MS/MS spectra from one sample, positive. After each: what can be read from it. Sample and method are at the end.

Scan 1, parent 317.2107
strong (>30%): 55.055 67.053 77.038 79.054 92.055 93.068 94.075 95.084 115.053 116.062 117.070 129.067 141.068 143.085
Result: Likely formula C20H28O3 ([M+H]+, ion C20H29O3+). Observed at 88 s.

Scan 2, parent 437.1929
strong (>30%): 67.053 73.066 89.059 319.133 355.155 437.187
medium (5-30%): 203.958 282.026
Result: Best ion formula, uncertain: C24H30NaO6+. This scan alone may not settle the call. Observed at 88 s.
Peak formulas, by exact mass: 73.066 C4H9O+; 319.133 C21H19O3+; 355.155 C21H23O5+

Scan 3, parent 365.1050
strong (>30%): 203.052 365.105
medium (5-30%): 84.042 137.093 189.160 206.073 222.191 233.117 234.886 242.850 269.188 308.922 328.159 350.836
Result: Best ion formula, uncertain: C12H22NaO11+. Observed at 90 s.

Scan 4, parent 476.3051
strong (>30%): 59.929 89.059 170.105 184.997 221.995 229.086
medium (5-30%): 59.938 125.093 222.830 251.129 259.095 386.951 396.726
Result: Composition C20H46NO11+; not identified further. This scan alone may not settle the call. Observed at 90 s.

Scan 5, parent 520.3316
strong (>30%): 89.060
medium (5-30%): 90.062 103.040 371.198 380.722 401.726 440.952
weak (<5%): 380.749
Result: [M+NH4]+ of C22H46O12, probably undecaethylene glycol, OCCOCCOCCOCCOCCOCCOCCOCCOCCOCCOCCO. Observed at 89 s.
Peak formulas, by exact mass: 89.060 C4H9O2+
Possible structures for C22H46O12 [M+NH4]+ (probability): undecaethylene glycol, OCCOCCOCCOCCOCCOCCOCCOCCOCCOCCOCCO, p=0.83; none of these, p=0.17

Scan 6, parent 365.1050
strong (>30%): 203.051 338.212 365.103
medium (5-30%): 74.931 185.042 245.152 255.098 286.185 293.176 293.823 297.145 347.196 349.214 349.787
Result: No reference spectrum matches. No confident formula. Precursor loses C6H10O5 to 203.051, C6H12O6 to 185.042. Observed at 88 s.

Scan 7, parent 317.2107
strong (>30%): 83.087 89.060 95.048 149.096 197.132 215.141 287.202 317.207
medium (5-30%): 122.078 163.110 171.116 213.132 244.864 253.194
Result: Composition C20H29O3+; not identified further. Observed at 88 s.

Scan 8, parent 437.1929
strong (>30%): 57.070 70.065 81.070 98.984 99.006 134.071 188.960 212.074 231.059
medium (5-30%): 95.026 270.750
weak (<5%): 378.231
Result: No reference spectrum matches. No confident formula. Small ions: 81.070 C6H9+, 70.065 C4H8N+, 57.070 C4H9+. Possible markers: 70.065 (proline immonium). Observed at 87 s.

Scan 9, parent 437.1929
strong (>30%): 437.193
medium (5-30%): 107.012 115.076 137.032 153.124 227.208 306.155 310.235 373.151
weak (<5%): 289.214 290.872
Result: Best ion formula, uncertain: C24H30NaO6+. This scan alone may not settle the call. Observed at 87 s.

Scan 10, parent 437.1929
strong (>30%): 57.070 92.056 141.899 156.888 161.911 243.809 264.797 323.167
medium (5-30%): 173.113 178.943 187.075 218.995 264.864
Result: Best ion formula, uncertain: C24H30NaO6+. This scan alone may not settle the call. Some main peaks are unassigned, so the spectrum may be mixed. Observed at 89 s.

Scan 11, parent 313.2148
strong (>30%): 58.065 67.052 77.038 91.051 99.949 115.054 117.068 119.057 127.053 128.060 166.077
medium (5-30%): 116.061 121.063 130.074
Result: Best ion formula, uncertain: C21H29O2+. This scan alone may not settle the call. Some main peaks are unassigned, so the spectrum may be mixed. Observed at 90 s.

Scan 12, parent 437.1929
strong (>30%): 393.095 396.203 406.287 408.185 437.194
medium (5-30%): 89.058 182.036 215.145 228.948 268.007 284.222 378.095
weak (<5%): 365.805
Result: Best ion formula, uncertain: C24H30NaO6+. This scan alone may not settle the call. Observed at 88 s.

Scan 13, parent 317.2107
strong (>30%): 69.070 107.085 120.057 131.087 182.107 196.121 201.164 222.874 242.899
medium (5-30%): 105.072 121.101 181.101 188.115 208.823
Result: Likely formula C20H28O3 ([M+H]+, ion C20H29O3+). Observed at 88 s.

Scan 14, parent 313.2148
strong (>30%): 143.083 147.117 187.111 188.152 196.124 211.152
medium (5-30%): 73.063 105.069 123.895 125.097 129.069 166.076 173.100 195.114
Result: Best ion formula, uncertain: C21H29O2+. This scan alone may not settle the call. Some main peaks are unassigned, so the spectrum may be mixed. Observed at 90 s.

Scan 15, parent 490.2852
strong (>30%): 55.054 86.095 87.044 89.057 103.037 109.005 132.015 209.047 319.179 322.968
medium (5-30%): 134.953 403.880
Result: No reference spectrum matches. No confident formula. Small ions: 87.044 C4H7O2+, 55.054 C4H7+. Observed at 87 s.

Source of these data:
Mass spectrometer: 6545 Q-TOF LC/MS
Study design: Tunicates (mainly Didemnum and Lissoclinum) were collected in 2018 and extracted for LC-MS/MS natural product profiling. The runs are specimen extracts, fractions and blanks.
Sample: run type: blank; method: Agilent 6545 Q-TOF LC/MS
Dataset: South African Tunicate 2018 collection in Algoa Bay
